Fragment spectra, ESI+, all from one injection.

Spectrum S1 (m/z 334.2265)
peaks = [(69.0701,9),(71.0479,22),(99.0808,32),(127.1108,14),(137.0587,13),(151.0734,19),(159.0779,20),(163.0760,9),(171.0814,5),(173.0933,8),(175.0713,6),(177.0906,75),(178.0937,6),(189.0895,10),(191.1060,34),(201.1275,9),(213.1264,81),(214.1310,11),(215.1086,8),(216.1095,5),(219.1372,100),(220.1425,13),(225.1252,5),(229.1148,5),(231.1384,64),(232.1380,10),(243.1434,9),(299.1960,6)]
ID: Reads as calcium adduct ion (CaC15H36NO4+). Estimated probability 0.52. Eluted at 15.7 min.

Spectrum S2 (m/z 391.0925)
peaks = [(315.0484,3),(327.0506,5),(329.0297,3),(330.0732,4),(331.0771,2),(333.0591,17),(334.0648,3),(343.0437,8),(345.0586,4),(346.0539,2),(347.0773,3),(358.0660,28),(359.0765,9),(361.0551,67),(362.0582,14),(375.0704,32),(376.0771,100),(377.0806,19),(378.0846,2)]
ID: Likely metal adduct ion. Estimated probability 0.60. Eluted at 10.7 min.

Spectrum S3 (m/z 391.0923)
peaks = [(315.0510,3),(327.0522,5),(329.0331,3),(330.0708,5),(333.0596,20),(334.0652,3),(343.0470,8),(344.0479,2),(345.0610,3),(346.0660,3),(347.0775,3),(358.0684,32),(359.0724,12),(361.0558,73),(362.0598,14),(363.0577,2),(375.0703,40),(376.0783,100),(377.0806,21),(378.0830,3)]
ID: Likely metal adduct ion. Estimated probability 0.60. Eluted at 10.7 min.

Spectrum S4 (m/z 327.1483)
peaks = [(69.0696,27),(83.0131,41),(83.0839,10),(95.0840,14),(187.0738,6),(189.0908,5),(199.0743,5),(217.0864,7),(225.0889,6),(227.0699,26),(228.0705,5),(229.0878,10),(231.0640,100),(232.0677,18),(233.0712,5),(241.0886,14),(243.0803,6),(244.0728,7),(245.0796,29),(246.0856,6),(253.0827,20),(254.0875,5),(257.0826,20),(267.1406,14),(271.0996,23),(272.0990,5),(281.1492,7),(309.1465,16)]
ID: Likely metal adduct ion. Estimated probability 0.57. Eluted at 14.4 min.

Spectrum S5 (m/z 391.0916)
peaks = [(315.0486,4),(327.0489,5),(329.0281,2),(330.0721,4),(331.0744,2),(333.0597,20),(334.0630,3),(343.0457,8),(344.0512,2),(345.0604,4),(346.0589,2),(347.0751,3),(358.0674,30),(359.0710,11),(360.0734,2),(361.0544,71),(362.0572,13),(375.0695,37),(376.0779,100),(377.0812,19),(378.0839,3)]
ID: Likely metal adduct ion. Estimated probability 0.60. Eluted at 10.7 min.

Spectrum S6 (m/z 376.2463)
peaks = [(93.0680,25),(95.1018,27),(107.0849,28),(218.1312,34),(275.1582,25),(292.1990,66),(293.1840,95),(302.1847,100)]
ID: Ion formula probably C22H34NO4+. This scan alone may not settle the call. Eluted at 12.8 min.

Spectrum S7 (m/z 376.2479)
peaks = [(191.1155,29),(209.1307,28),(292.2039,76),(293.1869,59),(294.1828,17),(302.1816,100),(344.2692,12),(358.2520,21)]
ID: Ion formula probably C22H34NO4+. This scan alone may not settle the call. Estimated probability 0.76. Eluted at 12.8 min.
Fragment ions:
  294.1828: C20H24NO+ loss of C2H10O3
  293.1869: C21H25O+ loss of CH9NO3
  292.2039: C21H26N+ loss of CH8O4

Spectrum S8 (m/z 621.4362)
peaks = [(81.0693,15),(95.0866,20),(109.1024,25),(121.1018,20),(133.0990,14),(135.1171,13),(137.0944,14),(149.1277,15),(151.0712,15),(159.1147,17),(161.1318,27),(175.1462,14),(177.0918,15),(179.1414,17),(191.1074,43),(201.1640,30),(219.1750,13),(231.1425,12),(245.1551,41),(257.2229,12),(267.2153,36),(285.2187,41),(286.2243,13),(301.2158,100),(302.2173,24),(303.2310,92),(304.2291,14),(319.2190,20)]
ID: Ion formula probably C36H61O8+. Estimated probability 0.68. Eluted at 23.7 min.
Fragment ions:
  303.2310: C20H31O2+
  301.2158: C20H29O2+
  285.2187: C20H29O+
  245.1551: C16H21O2+
  219.1750: C15H23O+
  201.1640: C15H21+
  191.1074: C12H15O2+
  179.1414: C12H19O+
  177.0918: C11H13O2+
  175.1462: C13H19+
  161.1318: C12H17+
  137.0944: C9H13O+
  135.1171: C10H15+
  109.1024: C8H13+
  95.0866: C7H11+
  81.0693: C6H9+

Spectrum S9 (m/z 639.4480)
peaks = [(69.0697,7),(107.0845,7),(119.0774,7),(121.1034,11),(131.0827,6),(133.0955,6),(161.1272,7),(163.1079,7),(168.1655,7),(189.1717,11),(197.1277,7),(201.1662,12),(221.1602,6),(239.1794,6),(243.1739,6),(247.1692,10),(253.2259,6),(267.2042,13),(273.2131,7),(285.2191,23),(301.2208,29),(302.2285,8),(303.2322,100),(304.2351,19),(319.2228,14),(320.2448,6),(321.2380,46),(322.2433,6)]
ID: Ion formula probably C36H63O9+. This scan alone may not settle the call. Some main peaks are unassigned, so the spectrum may be mixed. Eluted at 17.2 min.

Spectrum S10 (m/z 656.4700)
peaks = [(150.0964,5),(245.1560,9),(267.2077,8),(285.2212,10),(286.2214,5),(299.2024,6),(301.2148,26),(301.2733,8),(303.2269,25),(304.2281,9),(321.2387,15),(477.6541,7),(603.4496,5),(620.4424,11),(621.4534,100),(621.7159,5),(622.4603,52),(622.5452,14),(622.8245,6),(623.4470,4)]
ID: Ion formula probably C36H66NO9+. This ion alone may not settle the call. Estimated probability 0.82. Eluted at 23.7 min.
Fragment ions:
  603.4496: C33H63O9+ loss of C3H3N
  321.2387: C20H33O3+
  301.2733: C18H37O3+
  301.2148: C20H29O2+
  299.2024: C20H27O2+
  285.2212: C20H29O+
  267.2077: C20H27+
  245.1560: C16H21O2+

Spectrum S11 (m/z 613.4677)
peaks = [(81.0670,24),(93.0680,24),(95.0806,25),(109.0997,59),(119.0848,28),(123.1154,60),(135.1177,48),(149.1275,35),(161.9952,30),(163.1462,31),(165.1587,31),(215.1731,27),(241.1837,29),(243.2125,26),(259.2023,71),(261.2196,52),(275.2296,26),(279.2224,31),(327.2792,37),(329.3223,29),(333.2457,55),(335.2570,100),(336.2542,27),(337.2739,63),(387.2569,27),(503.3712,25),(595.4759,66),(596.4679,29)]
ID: Ion formula probably C35H65O8+. This scan alone may not settle the call. Estimated probability 0.71. Eluted at 23.4 min.
Fragment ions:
  337.2739: C21H37O3+
  335.2570: C21H35O3+
  333.2457: C21H33O3+
  329.3223: C24H41+
  261.2196: C18H29O+
  259.2023: C18H27O+
  243.2125: C18H27+
  163.1462: C12H19+
  135.1177: C10H15+
  123.1154: C9H15+
  119.0848: C9H11+
  109.0997: C8H13+
  93.0680: C7H9+
Possible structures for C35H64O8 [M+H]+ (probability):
  24% Annomuricin B, CCCCCCCCCCCCC(O)C1CCC(C(O)CCCC(O)C(O)CCCCCC(O)CC2=CC(C)OC2=O)O1
  12% CCCCCCCCCCCCC(O)C1CCC(C(O)CCCCC(O)CCCCCC(O)CC2=CC(C)(O)OC2=O)O1
  3% CCCCCCCCC(O)C(O)CCC(O)C1CCC(C(O)CCCCCCCCCCC(O)CC2=CC(C)OC2=O)O1
  61% none of these

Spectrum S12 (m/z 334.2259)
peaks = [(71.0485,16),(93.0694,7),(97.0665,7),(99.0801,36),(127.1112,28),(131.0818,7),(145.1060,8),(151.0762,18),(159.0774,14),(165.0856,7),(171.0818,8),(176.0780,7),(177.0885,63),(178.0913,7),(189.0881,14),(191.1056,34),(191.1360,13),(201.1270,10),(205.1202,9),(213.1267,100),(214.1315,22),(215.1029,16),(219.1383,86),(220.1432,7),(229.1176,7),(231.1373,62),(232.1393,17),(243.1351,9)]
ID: Reads as calcium adduct ion (CaC15H36NO4+). Estimated probability 0.52. Eluted at 15.6 min.

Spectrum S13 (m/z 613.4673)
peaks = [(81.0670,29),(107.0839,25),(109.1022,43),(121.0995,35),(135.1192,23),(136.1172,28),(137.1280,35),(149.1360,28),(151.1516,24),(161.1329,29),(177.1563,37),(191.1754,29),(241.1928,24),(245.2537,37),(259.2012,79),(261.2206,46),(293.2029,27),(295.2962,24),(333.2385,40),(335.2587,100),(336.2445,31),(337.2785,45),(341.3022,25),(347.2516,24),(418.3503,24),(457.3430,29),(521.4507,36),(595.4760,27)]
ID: Ion formula probably C35H65O8+. This scan alone may not settle the call. Eluted at 23.4 min.

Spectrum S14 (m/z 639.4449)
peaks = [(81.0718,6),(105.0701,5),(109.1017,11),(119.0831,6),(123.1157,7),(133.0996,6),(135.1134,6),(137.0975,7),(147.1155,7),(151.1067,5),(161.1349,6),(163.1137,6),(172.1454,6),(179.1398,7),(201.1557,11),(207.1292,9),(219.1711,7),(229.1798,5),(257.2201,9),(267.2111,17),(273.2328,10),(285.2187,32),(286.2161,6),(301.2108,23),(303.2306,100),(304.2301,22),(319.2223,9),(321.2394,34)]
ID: Ion formula probably C36H63O9+. Estimated probability 0.86. Eluted at 17.2 min.
Fragment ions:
  321.2394: C20H33O3+
  303.2306: C20H31O2+
  285.2187: C20H29O+
  267.2111: C20H27+
  229.1798: C13H25O3+
  147.1155: C11H15+
  137.0975: C9H13O+
  133.0996: C10H13+
  123.1157: C9H15+
  109.1017: C8H13+
  105.0701: C8H9+

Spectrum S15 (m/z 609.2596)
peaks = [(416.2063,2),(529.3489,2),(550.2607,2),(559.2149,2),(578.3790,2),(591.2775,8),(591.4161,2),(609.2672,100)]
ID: Ion formula probably C32H42NaO10+. This scan alone may not settle the call. Eluted at 20.1 min.

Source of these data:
Species: Eremophila freelingii
Instrument: micrOTOF-Q II
Sample metadata: phylogenetic clade: h11; setting: eremean; material: leaf extract
Dataset: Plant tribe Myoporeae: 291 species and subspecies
